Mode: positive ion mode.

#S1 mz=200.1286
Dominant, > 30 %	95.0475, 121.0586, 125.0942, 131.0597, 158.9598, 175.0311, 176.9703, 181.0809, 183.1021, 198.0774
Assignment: Best ion formula, uncertain: C10H18NO3+. Much of the strong signal is not assigned to this ion. Retention time: 132 s.

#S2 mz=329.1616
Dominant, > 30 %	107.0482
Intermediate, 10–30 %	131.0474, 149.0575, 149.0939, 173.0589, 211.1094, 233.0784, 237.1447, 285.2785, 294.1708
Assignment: Best ion formula, uncertain: C16H25O7+. Estimated probability 0.68. Retention time: 151 s.
Ranked candidates for C16H24O7 [M+H]+: Rhododendrin, CC(CCc1ccc(O)cc1)OC1OC(CO)C(O)C(O)C1O (0.33); CC(O)CCc1ccc(OC2OC(CO)C(O)C(O)C2O)cc1 (0.11); other (0.56)

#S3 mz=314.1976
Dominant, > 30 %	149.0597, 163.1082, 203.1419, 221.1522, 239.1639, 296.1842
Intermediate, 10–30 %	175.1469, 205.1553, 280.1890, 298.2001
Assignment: Best ion formula, uncertain: C16H28NO5+. Estimated probability 0.61. Retention time: 158 s.

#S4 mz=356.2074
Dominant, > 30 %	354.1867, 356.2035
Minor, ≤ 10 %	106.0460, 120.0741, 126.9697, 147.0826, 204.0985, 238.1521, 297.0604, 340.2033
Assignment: Best ion formula, uncertain: C16H31NNaO6+. This ion alone may not settle the call. Retention time: 164 s.

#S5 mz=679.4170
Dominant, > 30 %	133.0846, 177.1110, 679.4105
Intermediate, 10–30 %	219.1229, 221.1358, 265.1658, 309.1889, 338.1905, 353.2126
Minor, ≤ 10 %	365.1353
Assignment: [M+H]+ of C30H62O16, probably HO-PEG15-OH, OCCOCCOCCOCCOCCOCCOCCOCCOCCOCCOCCOCCOCCOCCOCCO. Estimated probability 0.83. Retention time: 183 s.
Ranked candidates for C30H62O16 [M+H]+: HO-PEG15-OH, OCCOCCOCCOCCOCCOCCOCCOCCOCCOCCOCCOCCOCCOCCOCCO (0.83); other (0.17)

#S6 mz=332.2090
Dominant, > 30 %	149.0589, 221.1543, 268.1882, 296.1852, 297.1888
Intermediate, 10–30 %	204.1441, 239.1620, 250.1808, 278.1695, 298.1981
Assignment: Best ion formula, uncertain: C16H30NO6+. Estimated probability 0.57. Retention time: 192 s.

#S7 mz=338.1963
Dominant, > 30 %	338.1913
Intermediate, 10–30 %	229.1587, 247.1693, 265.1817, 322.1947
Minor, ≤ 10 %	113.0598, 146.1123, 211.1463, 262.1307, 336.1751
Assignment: Best ion formula, uncertain: C18H28NO5+. Retention time: 193 s.

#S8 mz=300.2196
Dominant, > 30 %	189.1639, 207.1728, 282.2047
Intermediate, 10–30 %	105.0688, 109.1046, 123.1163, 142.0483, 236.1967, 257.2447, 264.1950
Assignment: Best ion formula, uncertain: C16H30NO4+. Estimated probability 0.71. Retention time: 194 s.

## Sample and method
Organism: Homo sapiens
MS platform: maXis
Study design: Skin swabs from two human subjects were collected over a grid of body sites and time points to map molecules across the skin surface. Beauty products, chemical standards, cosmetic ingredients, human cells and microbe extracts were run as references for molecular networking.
Sample metadata: material: skin swab
Study: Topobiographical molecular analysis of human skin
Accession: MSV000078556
